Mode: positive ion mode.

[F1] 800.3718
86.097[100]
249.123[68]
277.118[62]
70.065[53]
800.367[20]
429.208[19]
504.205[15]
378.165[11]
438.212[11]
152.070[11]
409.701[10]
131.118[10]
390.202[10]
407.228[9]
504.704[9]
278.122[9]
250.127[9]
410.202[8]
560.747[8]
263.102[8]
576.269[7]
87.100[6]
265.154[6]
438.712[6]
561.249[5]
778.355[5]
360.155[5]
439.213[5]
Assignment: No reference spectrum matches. Formula: undetermined. Fragments with one fitting formula: 131.118 C6H15N2O+, 86.097 C5H12N+, 70.065 C4H8N+. Commonly read as 86.097 (leucine or isoleucine immonium), 70.065 (proline immonium), though other structures fit. Eluted at 8.5 min.

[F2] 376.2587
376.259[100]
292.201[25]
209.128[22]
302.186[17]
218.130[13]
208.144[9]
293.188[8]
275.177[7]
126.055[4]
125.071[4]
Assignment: [M+H]+ of C21H33N3O3, probably CC(C)(C)C(=O)Nc1cc(NC(=O)C(C)(C)C)cc(NC(=O)C(C)(C)C)c1. Class: Benzene and substituted derivatives. Confidence 0.70. Eluted at 8.9 min.
Possible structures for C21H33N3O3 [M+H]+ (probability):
CC(C)(C)C(=O)Nc1cc(NC(=O)C(C)(C)C)cc(NC(=O)C(C)(C)C)c1 0.70
other 0.30

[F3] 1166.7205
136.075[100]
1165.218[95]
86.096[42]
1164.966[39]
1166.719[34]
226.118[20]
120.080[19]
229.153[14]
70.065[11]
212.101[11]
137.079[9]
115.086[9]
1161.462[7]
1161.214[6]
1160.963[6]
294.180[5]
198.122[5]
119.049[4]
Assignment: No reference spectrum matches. Formula: undetermined. Fragments with one fitting formula: 120.080 C8H10N+, 115.086 C5H11N2O+, 86.096 C5H12N+, 70.065 C4H8N+. Commonly read as 120.080 (phenylalanine immonium), 86.096 (leucine or isoleucine immonium), though other structures fit. Eluted at 8.3 min.

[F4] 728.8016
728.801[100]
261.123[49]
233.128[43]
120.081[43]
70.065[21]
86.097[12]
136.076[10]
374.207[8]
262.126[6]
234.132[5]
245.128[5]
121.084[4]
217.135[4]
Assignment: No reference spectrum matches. Formula: undetermined. Fragments with one fitting formula: 136.076 C8H10NO+, 120.081 C8H10N+, 86.097 C5H12N+, 70.065 C4H8N+. Commonly read as 136.076 (tyrosine immonium), 120.081 (phenylalanine immonium), 86.097 (leucine or isoleucine immonium), though other structures fit. Eluted at 7.7 min.

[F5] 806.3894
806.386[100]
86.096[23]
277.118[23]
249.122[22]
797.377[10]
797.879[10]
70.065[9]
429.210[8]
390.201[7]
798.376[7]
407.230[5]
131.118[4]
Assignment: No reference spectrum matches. Formula: undetermined. Fragments with one fitting formula: 131.118 C6H15N2O+, 86.096 C5H12N+, 70.065 C4H8N+. Commonly read as 86.096 (leucine or isoleucine immonium), 70.065 (proline immonium), though other structures fit. Eluted at 9.5 min.

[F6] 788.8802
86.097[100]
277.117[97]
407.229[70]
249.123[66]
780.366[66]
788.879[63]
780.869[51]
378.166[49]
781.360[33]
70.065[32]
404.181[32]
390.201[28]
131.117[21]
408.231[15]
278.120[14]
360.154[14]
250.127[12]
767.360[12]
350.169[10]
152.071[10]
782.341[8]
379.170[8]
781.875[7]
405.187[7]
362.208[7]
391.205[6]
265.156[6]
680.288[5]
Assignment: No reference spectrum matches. Formula: undetermined. Fragments with one fitting formula: 152.071 C8H10NO2+, 86.097 C5H12N+, 70.065 C4H8N+. Commonly read as 86.097 (leucine or isoleucine immonium), 70.065 (proline immonium), though other structures fit. Eluted at 8.5 min.

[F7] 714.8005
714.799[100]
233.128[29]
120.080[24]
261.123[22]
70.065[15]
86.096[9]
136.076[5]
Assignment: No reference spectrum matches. Formula: undetermined. Fragments with one fitting formula: 136.076 C8H10NO+, 120.080 C8H10N+, 86.096 C5H12N+, 70.065 C4H8N+. Commonly read as 136.076 (tyrosine immonium), 120.080 (phenylalanine immonium), 86.096 (leucine or isoleucine immonium), though other structures fit. Eluted at 7.7 min.

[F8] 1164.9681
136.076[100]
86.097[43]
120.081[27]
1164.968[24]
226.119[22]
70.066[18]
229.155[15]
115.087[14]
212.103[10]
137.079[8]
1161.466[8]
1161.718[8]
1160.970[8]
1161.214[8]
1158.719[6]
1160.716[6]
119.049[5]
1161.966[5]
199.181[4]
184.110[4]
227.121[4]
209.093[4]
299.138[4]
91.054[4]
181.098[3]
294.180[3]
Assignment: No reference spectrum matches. Formula: undetermined. Fragments with one fitting formula: 136.076 C8H10NO+, 120.081 C8H10N+, 115.087 C5H11N2O+, 86.097 C5H12N+, 70.066 C4H8N+. Commonly read as 136.076 (tyrosine immonium), 120.081 (phenylalanine immonium), 86.097 (leucine or isoleucine immonium), though other structures fit. Eluted at 8.2 min.

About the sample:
Organism or sample type: Orbicella faveolata
Mass spectrometer: impact II
Study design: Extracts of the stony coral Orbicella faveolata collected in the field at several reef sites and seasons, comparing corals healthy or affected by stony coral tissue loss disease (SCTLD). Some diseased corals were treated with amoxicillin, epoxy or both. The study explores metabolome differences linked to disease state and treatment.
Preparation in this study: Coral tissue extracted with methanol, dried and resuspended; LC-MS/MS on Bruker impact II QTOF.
Material: coral tissue extract
Treatment: epoxy
Setting: ECA
Health: healthy (SCTLD absent)
Time: Winter
Dataset: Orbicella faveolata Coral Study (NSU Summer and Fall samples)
